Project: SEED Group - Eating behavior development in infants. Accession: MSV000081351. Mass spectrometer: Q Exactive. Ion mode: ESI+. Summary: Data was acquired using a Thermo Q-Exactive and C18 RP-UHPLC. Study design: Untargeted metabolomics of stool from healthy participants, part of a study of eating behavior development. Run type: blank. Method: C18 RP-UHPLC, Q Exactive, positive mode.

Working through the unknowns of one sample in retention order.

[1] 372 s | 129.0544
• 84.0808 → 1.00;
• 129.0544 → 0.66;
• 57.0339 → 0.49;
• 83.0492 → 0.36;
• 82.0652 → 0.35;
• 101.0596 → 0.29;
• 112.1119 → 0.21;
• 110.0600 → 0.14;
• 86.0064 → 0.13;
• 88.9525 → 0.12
Losses from the precursor: CO to 101.0596, CH2O2 to 83.0492. Fragments with one fitting formula: 101.0596 C5H9O2+, 83.0492 C5H7O+, 57.0339 C3H5O+.

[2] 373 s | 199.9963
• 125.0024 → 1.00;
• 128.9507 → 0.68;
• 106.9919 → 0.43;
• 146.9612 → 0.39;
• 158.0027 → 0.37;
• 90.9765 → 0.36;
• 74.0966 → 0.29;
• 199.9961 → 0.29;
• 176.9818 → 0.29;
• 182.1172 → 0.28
Reads as inorganic or metal-containing ion. This scan alone may not settle the call.

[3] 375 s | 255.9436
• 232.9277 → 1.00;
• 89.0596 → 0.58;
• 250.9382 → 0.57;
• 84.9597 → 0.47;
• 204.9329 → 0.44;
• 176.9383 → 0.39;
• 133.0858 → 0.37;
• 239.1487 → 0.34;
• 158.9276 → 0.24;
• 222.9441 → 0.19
Reads as inorganic or metal-containing ion.
